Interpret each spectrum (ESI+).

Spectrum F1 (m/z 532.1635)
strong (>30%): 197.096 [C14H13O+] 241.086 [C15H13O3+]
medium (5-30%): 70.065 [C4H8N+] 86.097 [C5H12N+] 88.039 [C3H6NO2+] 107.049 [C7H7O+] 169.102 [C13H13+] 183.081 [C13H11O+] 185.096 [C13H13O+] 187.075 [C12H11O2+] 195.081 [C14H11O+] 211.075 [C14H11O2+] 213.091 [C14H13O2+] 223.076 [C15H11O2+] 229.067 229.156 245.063 [C14H13O2S+] 293.084 [C15H17O4S+]
Assignment: Tentative composition C26H30NO9S+. Confidence 0.66. Eluted at 370 s.

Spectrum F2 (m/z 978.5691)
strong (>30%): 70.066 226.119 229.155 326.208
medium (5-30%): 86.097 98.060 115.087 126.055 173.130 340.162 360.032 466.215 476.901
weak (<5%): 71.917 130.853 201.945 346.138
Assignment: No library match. No formula scored well. By mass alone: 126.055 C6H8NO2+, 115.087 C5H11N2O+, 98.060 C5H8NO+, 86.097 C5H12N+, 70.066 C4H8N+. Commonly read as 70.066 (proline immonium), though other structures fit. Eluted at 371 s.

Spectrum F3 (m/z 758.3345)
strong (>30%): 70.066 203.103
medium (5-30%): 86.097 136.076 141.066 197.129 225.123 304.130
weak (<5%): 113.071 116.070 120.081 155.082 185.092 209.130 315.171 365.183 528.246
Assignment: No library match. No formula scored well. By mass alone: 141.066 C6H9N2O2+, 136.076 C8H10NO+, 86.097 C5H12N+, 70.066 C4H8N+. Commonly read as 70.066 (proline immonium), though other structures fit. Eluted at 393 s.

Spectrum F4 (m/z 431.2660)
strong (>30%): 86.097 [C5H12N+] 188.071 [C11H10NO2+] 199.181 [C11H23N2O+]
medium (5-30%): 70.065 [C4H8N+] 159.092 [C10H11N2+] 205.097 [C11H13N2O2+] 227.176 [C12H23N2O2+]
weak (<5%): 116.071 141.102 146.060 [C9H8NO+] 244.129 318.182
Assignment: Ion C23H35N4O4+, likely [M+H]+ of C23H34N4O4; structure open. Class: Polypeptides. Confidence 1.00. Eluted at 372 s.
Structure candidates for C23H34N4O4 [M+H]+, most likely first: CC(C)CC(N)C(=O)NC(CC(C)C)C(=O)NC(Cc1c[nH]c2ccccc12)C(=O)O (0.17) | CCC(C)C(N)C(=O)NC(CC(C)C)C(=O)NC(Cc1c[nH]c2ccccc12)C(=O)O (0.12) | CCC(C)C(NC(=O)C(N)CC(C)C)C(=O)NC(Cc1c[nH]c2ccccc12)C(=O)O (0.10) | CCC(C)C(N)C(=O)NC(C(=O)NC(Cc1c[nH]c2ccccc12)C(=O)O)C(C)CC (0.08) | not listed (0.53)

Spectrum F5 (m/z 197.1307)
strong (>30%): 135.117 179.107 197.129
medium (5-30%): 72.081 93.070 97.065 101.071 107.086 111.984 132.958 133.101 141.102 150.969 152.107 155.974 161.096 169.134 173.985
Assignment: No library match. No formula scored well. By mass alone: 135.117 C10H15+, 133.101 C10H13+, 107.086 C8H11+, 93.070 C7H9+, 72.081 C4H10N+. Eluted at 383 s.

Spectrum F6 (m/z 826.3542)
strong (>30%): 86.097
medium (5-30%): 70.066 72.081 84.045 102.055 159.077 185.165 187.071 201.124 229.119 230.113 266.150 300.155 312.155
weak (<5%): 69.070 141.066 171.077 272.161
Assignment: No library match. No formula scored well. By mass alone: 102.055 C4H8NO2+, 86.097 C5H12N+, 84.045 C4H6NO+, 72.081 C4H10N+, 70.066 C4H8N+. Commonly read as 86.097 (leucine or isoleucine immonium), 70.066 (proline immonium), though other structures fit. Eluted at 354 s.

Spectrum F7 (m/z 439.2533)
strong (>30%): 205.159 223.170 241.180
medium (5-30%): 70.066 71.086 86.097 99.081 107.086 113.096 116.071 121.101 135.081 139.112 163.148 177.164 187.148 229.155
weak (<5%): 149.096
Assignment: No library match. Candidate ion formulas, none certain: C19H36N4NaO6+ 0.08. By mass alone: 163.148 C12H19+, 139.112 C9H15O+, 135.081 C9H11O+, 121.101 C9H13+, 116.071 C5H10NO2+, 113.096 C7H13O+, 107.086 C8H11+, 99.081 C6H11O+, 86.097 C5H12N+, 71.086 C5H11+, 70.066 C4H8N+. Eluted at 385 s.

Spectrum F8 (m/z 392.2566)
strong (>30%): 86.097 [C5H12N+] 120.081 [C8H10N+] 199.181 [C11H23N2O+] 233.165 [C14H21N2O+]
medium (5-30%): 70.065 [C4H8N+] 72.081 [C4H10N+] 227.176 [C12H23N2O2+] 261.160 [C15H21N2O2+]
weak (<5%): 166.086 279.171 [C15H23N2O3+]
Assignment: Tentatively Leu-Phe-Ile, CCC(C)C(NC(=O)C(Cc1ccccc1)NC(=O)C(N)CC(C)C)C(=O)O or a related isomer (C21H33N3O4, [M+H]+). Class: Polypeptides. Confidence 0.53. Eluted at 362 s.
Structure candidates for C21H33N3O4 [M+H]+, most likely first: Ile-Phe-Ile, CCC(C)C(N)C(=O)NC(Cc1ccccc1)C(=O)NC(C(=O)O)C(C)CC (0.09) | Leu-Phe-Ile, CCC(C)C(NC(=O)C(Cc1ccccc1)NC(=O)C(N)CC(C)C)C(=O)O (0.07) | Leu-Phe-Leu, CC(C)CC(N)C(=O)NC(Cc1ccccc1)C(=O)NC(CC(C)C)C(=O)O (0.05) | Ile-Phe-Leu, CCC(C)C(N)C(=O)NC(Cc1ccccc1)C(=O)NC(CC(C)C)C(=O)O (0.03) | not listed (0.76)

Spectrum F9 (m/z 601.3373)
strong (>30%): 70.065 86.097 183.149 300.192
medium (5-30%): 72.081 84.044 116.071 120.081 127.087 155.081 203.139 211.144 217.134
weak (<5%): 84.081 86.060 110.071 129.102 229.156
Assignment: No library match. No formula scored well. By mass alone: 155.081 C7H11N2O2+, 127.087 C6H11N2O+, 120.081 C8H10N+, 116.071 C5H10NO2+, 86.097 C5H12N+, 84.044 C4H6NO+, 72.081 C4H10N+, 70.065 C4H8N+. Commonly read as 120.081 (phenylalanine immonium), 86.097 (leucine or isoleucine immonium), 70.065 (proline immonium), though other structures fit. Eluted at 352 s.

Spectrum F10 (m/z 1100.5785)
strong (>30%): 70.065 [C4H8N+] 155.082 [C7H11N2O2+] 183.149 [C10H19N2O+] 217.134 [C13H17N2O+] 230.114 [C9H16N3O4+]
medium (5-30%): 72.081 [C4H10N+] 120.081 [C8H10N+] 127.087 [C6H11N2O+] 136.076 [C8H10NO+] 235.144 [C13H19N2O2+] 240.171 [C12H22N3O2+] 245.129 [C14H17N2O2+] 252.135 [C12H18N3O3+] 263.139 [C14H19N2O3+] 337.224 [C17H29N4O3+] 365.219
weak (<5%): 169.133 213.087 [C9H13N2O4+]
Assignment: Tentatively CCC(C)C(NC(=O)C1CCCN1C(=O)CNC(=O)C1CCCN1C(=O)C(Cc1ccccc1)NC(=O)C1CCCN1C(=O)C(Cc1ccc(O)cc1)NC(=O)C(N)C(C)C)C(=O)N1CCCC1C(=O)NC(CC(N)=O)C(=O)O or a related isomer (C55H77N11O13, [M+H]+). Class: Carboxylic acids and derivatives. Confidence 0.56. Eluted at 389 s.
Structure candidates for C55H77N11O13 [M+H]+, most likely first: CCC(C)C(NC(=O)C1CCCN1C(=O)CNC(=O)C1CCCN1C(=O)C(Cc1ccccc1)NC(=O)C1CCCN1C(=O)C(Cc1ccc(O)cc1)NC(=O)C(N)C(C)C)C(=O)N1CCCC1C(=O)NC(CC(N)=O)C(=O)O (0.56) | not listed (0.44)

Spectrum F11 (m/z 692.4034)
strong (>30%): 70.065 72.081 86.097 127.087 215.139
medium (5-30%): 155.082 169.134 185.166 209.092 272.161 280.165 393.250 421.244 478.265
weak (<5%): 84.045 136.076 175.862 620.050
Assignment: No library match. No formula scored well. By mass alone: 169.134 C9H17N2O+, 155.082 C7H11N2O2+, 127.087 C6H11N2O+, 86.097 C5H12N+, 72.081 C4H10N+, 70.065 C4H8N+. Commonly read as 86.097 (leucine or isoleucine immonium), 70.065 (proline immonium), though other structures fit. Eluted at 415 s.

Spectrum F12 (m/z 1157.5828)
strong (>30%): 70.066 [C4H8N+] 229.155 [C11H21N2O3+]
medium (5-30%): 86.097 [C5H12N+] 120.081 [C8H10N+] 141.102 [C7H13N2O+] 157.097 [C7H13N2O2+] 167.081 [C8H11N2O2+] 169.097 [C8H13N2O2+] 184.109 [C8H14N3O2+] 185.092 [C8H13N2O3+] 195.077 [C9H11N2O3+] 207.113 [C11H15N2O2+] 212.104 [C9H14N3O3+] 238.119 [C11H16N3O3+] 256.129 [C11H18N3O4+]
weak (<5%): 112.112 209.165 309.146
Assignment: Tentative composition C53H81N12O17+. Confidence 0.63. Eluted at 384 s.

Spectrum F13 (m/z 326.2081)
strong (>30%): 70.066 [C4H8N+] 229.155 [C11H21N2O3+ loss of C5H7NO] 326.208 [precursor]
medium (5-30%): 72.081 [C4H10N+] 86.097 [C5H12N+] 98.061 [C5H8NO+] 120.081 [C8H10N+] 126.055 [C6H8NO2+] 195.113 [C10H15N2O2+] 244.129 [C10H18N3O4+ loss of C6H10]
weak (<5%): 98.101 127.942 132.012 138.027 150.831 166.084 192.773 312.352
Assignment: Tentatively Pro-Pro-Ile, CCC(C)C(NC(=O)C1CCCN1C(=O)C1CCCN1)C(=O)O or a related isomer (C16H27N3O4, [M+H]+). Class: Polypeptides. Confidence 0.51. Eluted at 367 s.
Structure candidates for C16H27N3O4 [M+H]+, most likely first: Pro-Pro-Ile, CCC(C)C(NC(=O)C1CCCN1C(=O)C1CCCN1)C(=O)O (0.09) | Pro-Pro-Leu, CC(C)CC(NC(=O)C1CCCN1C(=O)C1CCCN1)C(=O)O (0.08) | not listed (0.83)

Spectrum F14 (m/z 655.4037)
strong (>30%): 70.065 [C4H8N+] 245.150 [C11H21N2O4+] 342.203 [C16H28N3O5+]
medium (5-30%): 72.081 [C4H10N+] 86.060 [C4H8NO+] 86.097 [C5H12N+] 183.113 [C9H15N2O2+] 296.161 [C14H22N3O4+] 296.197 [C15H26N3O3+]
weak (<5%): 114.055 142.050 [C6H8NO3+] 169.134 173.128 183.149 [C10H19N2O+] 199.144 201.124 211.108 211.144
Assignment: Tentative composition C31H55N6O9+. Confidence 0.59. Eluted at 358 s.

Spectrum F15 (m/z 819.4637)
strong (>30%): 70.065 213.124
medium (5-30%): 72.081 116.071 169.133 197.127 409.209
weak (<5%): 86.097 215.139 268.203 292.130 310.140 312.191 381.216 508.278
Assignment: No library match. No formula scored well. By mass alone: 169.133 C9H17N2O+, 116.071 C5H10NO2+, 72.081 C4H10N+, 70.065 C4H8N+. Commonly read as 70.065 (proline immonium), though other structures fit. Eluted at 377 s.

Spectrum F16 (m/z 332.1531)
strong (>30%): 242.121 [C12H20NO2S+ loss of C3H6O3] 288.127 [C13H22NO4S+ loss of C2H4O]
medium (5-30%): 70.065 [C4H8N+] 86.097 [C5H12N+] 116.071 [C5H10NO2+] 120.081 [C8H10N+] 202.086 [C12H12NO2+] 224.111 [C12H18NOS+] 270.116 [C13H20NO3S+ loss of C2H6O2]
weak (<5%): 72.081 123.117 151.076 196.116 216.105 219.113 332.153 [precursor]
Assignment: Tentative composition C15H26NO5S+. Another ion of the same compound would help confirm this. Confidence 0.70. Eluted at 368 s.

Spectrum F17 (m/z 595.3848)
strong (>30%): 70.065 [C4H8N+] 72.081 [C4H10N+] 86.096 [C5H12N+] 155.082 [C7H11N2O2+] 254.150 [C12H20N3O3+]
medium (5-30%): 116.071 [C5H10NO2+] 120.081 [C8H10N+] 129.102 [C6H13N2O+] 183.149 [C10H19N2O+] 211.144 [C11H19N2O2+] 226.155 [C11H20N3O2+] 229.155 [C11H21N2O3+] 268.166 [C13H22N3O3+] 339.240 [C17H31N4O3+] 367.235 [C18H31N4O4+] 452.321 480.319 [C24H42N5O5+] 489.483
Assignment: Ion C29H51N6O7+, likely [M+H]+ of C29H50N6O7; structure open. Confidence 0.77. Eluted at 351 s.

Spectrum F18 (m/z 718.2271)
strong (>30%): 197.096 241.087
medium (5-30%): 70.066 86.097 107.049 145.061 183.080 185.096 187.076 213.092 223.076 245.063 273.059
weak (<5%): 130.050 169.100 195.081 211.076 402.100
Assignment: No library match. No formula scored well. By mass alone: 145.061 C5H9N2O3+, 107.049 C7H7O+, 86.097 C5H12N+, 70.066 C4H8N+. Commonly read as 70.066 (proline immonium), though other structures fit. Eluted at 385 s.

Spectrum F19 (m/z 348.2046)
strong (>30%): 136.062 [C5H6N5+] 348.203 [precursor]
medium (5-30%): 70.066 [C4H8N+] 330.193 [C17H24N5O2+ loss of H2O]
weak (<5%): 72.081 81.070 86.096
Assignment: Ion C17H26N5O3+, likely [M+H]+ of C17H25N5O3; structure open. Class: Imidazopyrimidines. Confidence 0.81. Eluted at 375 s.

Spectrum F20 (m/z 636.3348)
strong (>30%): 70.065 [C4H8N+] 233.129 [C13H17N2O2+] 261.124 [C14H17N2O3+]
medium (5-30%): 86.097 [C5H12N+] 116.071 [C5H10NO2+] 120.081 [C8H10N+] 136.076 [C8H10NO+] 233.163 261.159 [C15H21N2O2+] 279.134 [C14H19N2O4+] 376.187 [C19H26N3O5+]
weak (<5%): 183.149 358.212
Assignment: Tentative composition C29H46N7O9+. Another ion of the same compound would help confirm this. Confidence 0.84. Eluted at 358 s.

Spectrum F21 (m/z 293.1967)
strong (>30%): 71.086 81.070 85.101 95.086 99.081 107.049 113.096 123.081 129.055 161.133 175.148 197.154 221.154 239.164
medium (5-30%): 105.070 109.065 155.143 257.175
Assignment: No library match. Candidate ion formulas, none certain: C14H29O6+ 0.64. Top candidate: [M+H]+ of C14H28O6. Assuming C14H29O6+: fragments: 257.175 C14H25O4+, 239.164 C14H23O3+, 221.154 C14H21O2+, 197.154 C12H21O2+, 175.148 C13H19+, 161.133 C12H17+, 155.143 C10H19O+, 129.055 C6H9O3+, 123.081 C8H11O+, 113.096 C7H13O+, 109.065 C7H9O+, 107.049 C7H7O+, 105.070 C8H9+, 99.081 C6H11O+, 95.086 C7H11+, 85.101 C6H13+, 81.070 C6H9+, 71.086 C5H11+. Losses from the precursor: 2 H2O to 257.175, 3 H2O to 239.164. Eluted at 377 s.

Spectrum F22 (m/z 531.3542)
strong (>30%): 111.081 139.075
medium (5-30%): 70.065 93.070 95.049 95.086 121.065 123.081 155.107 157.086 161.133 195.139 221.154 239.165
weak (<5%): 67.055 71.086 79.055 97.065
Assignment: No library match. Candidate ion formulas, none certain: C29H47N4O5+ 0.24. By mass alone: 161.133 C12H17+, 157.086 C8H13O3+, 155.107 C9H15O2+, 123.081 C8H11O+, 121.065 C8H9O+, 111.081 C7H11O+, 95.086 C7H11+, 95.049 C6H7O+, 93.070 C7H9+, 70.065 C4H8N+. Eluted at 409 s.

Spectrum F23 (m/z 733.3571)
strong (>30%): 70.065 [C4H8N+] 86.097 [C5H12N+] 230.077 [C8H12N3O5+]
medium (5-30%): 70.029 [C3H4NO+] 72.081 [C4H10N+] 84.045 [C4H6NO+] 101.071 [C4H9N2O+] 115.050 [C4H7N2O2+] 116.071 [C5H10NO2+] 120.081 [C8H10N+] 155.082 [C7H11N2O2+] 184.073 [C9H12O4+•] 186.124 [C8H16N3O2+] 229.156 [C11H21N2O3+] 231.113 [C13H15N2O2+] 247.105 [C8H15N4O5+] 284.126 [C14H20O6+•] 358.138
Assignment: Tentative composition C38H49N6O9+. Another ion of the same compound would help confirm this. Confidence 0.55. Eluted at 373 s.

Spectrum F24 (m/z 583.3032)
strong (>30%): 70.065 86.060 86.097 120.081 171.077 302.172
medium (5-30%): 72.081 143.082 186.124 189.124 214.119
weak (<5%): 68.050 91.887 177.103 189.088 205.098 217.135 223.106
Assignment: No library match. No formula scored well. By mass alone: 171.077 C7H11N2O3+, 143.082 C6H11N2O2+, 120.081 C8H10N+, 86.097 C5H12N+, 86.060 C4H8NO+, 72.081 C4H10N+, 70.065 C4H8N+. Commonly read as 120.081 (phenylalanine immonium), 86.097 (leucine or isoleucine immonium), 70.065 (proline immonium), though other structures fit. Eluted at 394 s.

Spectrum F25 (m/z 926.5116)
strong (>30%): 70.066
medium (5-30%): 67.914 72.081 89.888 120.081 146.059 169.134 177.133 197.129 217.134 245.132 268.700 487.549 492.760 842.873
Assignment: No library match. No formula scored well. By mass alone: 169.134 C9H17N2O+, 120.081 C8H10N+, 72.081 C4H10N+, 70.066 C4H8N+. Commonly read as 120.081 (phenylalanine immonium), 70.066 (proline immonium), though other structures fit. Eluted at 366 s.

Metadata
Organism or sample type: Bacteroides thetaiotaomicron
Acquired on: Q Exactive
Extract: C18 SPE, methanol-water (1:1)
Time: 72 h
Strain: VPI-5482
Treatment: Lettuce extract
Method: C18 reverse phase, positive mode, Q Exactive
Medium: PSB
Dataset: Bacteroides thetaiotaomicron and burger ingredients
